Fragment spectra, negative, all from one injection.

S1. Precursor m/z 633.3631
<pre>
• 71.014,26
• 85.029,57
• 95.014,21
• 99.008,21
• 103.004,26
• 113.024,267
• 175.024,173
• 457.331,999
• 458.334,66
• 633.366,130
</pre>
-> Ion C35H53O10-, likely [M-H]- of C35H54O10; structure open. A better scan would help confirm this. Estimated probability 0.83. Retention time: 5.5 min. CE 30.
Peak assignments: 633.366: C35H53O10- precursor; 457.331: C29H45O4-; 175.024: C6H7O6-; 113.024: C5H5O3-; 85.029: C4H5O2-

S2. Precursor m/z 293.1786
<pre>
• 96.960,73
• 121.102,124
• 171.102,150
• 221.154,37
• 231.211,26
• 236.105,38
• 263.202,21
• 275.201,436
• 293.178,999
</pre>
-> Ion C14H29O4S-, likely [M-H]- of C14H30O4S; structure open. The spectrum may be mixed. Retention time: 5.5 min. CE 30.

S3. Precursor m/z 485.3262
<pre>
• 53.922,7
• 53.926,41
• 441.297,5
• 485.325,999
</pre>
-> Best ion formula, uncertain: C30H45O5-. This ion alone may not settle the call. Retention time: 5.5 min. CE 30.

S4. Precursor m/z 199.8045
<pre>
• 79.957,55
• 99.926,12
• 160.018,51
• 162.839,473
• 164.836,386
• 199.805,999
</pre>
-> Likely inorganic or metal-containing ion. Estimated probability 0.80. Retention time: 5.5 min. CE 30.

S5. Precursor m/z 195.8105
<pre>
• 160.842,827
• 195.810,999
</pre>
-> Likely inorganic or metal-containing ion. A better scan would help confirm this. Estimated probability 0.77. Retention time: 5.5 min. CE 30.

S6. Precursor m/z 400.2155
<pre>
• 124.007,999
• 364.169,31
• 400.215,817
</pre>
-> Best ion formula, uncertain: C20H34NO5S-. Likely class: Fatty Acyls. Estimated probability 0.78. Retention time: 5.5 min. CE 30.
Peak assignments: 400.215: C20H34NO5S- precursor; 124.007: C2H6NO3S-

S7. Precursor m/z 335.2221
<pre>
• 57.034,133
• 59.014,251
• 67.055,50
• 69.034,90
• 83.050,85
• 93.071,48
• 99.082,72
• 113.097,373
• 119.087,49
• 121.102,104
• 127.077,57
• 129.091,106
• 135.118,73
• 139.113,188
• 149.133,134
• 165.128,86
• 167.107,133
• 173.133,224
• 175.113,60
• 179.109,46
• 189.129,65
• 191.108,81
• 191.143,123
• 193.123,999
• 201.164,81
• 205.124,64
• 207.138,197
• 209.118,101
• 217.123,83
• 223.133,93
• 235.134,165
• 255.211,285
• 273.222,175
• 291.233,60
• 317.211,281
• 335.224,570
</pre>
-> Ion C20H31O4-, likely [M-H]- of C20H32O4; structure open. Likely class: Fatty Acyls. Estimated probability 0.99. Retention time: 5.5 min. CE 30.
Peak assignments: 335.224: C20H31O4- precursor; 317.211: C20H29O3-; 291.233: C19H31O2-; 273.222: C19H29O-; 255.211: C19H27-; 235.134: C14H19O3-; 223.133: C13H19O3-; 217.123: C14H17O2-; 209.118: C12H17O3-; 207.138: C13H19O2-; 201.164: C15H21-; 193.123: C12H17O2-; 191.143: C13H19O-; 191.108: C12H15O2-; 189.129: C13H17O-; 175.113: C12H15O-; 173.133: C13H17-; 167.107: C10H15O2-; 165.128: C11H17O-; 149.133: C11H17-; 139.113: C9H15O-; 135.118: C10H15-; 129.091: C7H13O2-; 127.077: C7H11O2-; 121.102: C9H13-; 119.087: C9H11-; 113.097: C7H13O-; 99.082: C6H11O-; 93.071: C7H9-; 83.050: C5H7O-; 69.034: C4H5O-; 67.055: C5H7-; 59.014: C2H3O2-; 57.034: C3H5O-

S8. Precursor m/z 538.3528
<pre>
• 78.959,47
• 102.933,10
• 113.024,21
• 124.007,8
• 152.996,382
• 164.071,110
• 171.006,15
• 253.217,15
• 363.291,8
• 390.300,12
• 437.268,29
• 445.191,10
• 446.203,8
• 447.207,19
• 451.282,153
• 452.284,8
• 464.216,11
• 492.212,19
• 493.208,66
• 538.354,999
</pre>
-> The ion is C33H48NO5-. A better scan would help confirm this. Retention time: 5.5 min. CE 30.

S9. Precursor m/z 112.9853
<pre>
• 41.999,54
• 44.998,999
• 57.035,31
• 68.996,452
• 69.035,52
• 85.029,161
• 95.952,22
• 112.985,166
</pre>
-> The ion is C2F3O2-. Some main peaks are unassigned, so the spectrum may be mixed. Retention time: 5.5 min. CE 30.

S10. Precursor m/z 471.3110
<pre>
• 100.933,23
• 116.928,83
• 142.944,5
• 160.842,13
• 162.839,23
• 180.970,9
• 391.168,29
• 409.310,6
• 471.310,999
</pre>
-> The ion is C29H43O5-. A better scan would help confirm this. Retention time: 5.5 min. CE 30.

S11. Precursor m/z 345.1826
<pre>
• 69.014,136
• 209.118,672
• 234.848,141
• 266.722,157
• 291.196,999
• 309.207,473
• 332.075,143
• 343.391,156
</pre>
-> Ion C18H30ClO4-, likely [M+Cl]- of C18H30O4; structure open. This ion alone may not settle the call. Estimated probability 0.85. Retention time: 5.5 min. CE 30.
Peak assignments: 309.207: C18H29O4-; 291.196: C18H27O3-; 209.118: C12H17O3-

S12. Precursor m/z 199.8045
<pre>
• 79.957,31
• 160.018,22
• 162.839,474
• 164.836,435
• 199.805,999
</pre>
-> Likely inorganic or metal-containing ion. A better scan would help confirm this. Estimated probability 0.78. Retention time: 5.5 min. CE 30.

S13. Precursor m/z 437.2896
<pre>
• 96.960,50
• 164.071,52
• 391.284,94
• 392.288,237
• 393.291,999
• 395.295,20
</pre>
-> Best ion formula, uncertain: C25H41O6-. Some main peaks are unassigned, so the spectrum may be mixed. Retention time: 5.5 min. CE 30.

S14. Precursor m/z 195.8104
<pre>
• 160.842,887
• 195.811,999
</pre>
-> Likely inorganic or metal-containing ion. Estimated probability 0.80. Retention time: 5.5 min. CE 30.

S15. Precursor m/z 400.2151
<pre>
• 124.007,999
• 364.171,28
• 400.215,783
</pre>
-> Best ion formula, uncertain: C20H34NO5S-. Estimated probability 0.78. Retention time: 5.5 min. CE 30.
Peak assignments: 400.215: C20H34NO5S- precursor; 124.007: C2H6NO3S-

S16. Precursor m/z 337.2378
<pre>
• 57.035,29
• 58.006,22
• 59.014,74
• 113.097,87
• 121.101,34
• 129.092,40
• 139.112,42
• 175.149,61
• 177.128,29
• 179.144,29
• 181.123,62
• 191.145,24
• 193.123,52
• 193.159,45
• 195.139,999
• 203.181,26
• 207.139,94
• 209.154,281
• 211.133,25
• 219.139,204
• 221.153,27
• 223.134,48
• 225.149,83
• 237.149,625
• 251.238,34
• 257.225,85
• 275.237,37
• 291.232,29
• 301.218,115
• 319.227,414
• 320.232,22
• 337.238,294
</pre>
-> A weak lead: FA 20:3;O2, C20H34O4, [M-H]-. Estimated probability 0.50. Retention time: 5.5 min. CE 30.
Peak assignments: 337.238: C20H33O4- precursor; 319.227: C20H31O3-; 237.149: C14H21O3-; 225.149: C13H21O3-; 223.134: C13H19O3-; 219.139: C14H19O2-; 209.154: C13H21O2-; 207.139: C13H19O2-; 195.139: C12H19O2-; 193.159: C13H21O-; 193.123: C12H17O2-; 181.123: C11H17O2-; 175.149: C13H19-; 139.112: C9H15O-; 113.097: C7H13O-; 59.014: C2H3O2-

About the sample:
Source: Mus musculus
Instrument: Thermo Orbitrap Exploris 120
Preparation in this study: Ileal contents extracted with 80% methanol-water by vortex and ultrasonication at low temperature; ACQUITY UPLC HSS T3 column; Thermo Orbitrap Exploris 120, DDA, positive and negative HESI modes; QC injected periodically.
Extract: 80% methanol-water
Time: 8 weeks
Material: ileal contents
Treatment: sodium fluoride (gavage)
Strain: C57BL/6J
Dose: 24 mg/kg
Study: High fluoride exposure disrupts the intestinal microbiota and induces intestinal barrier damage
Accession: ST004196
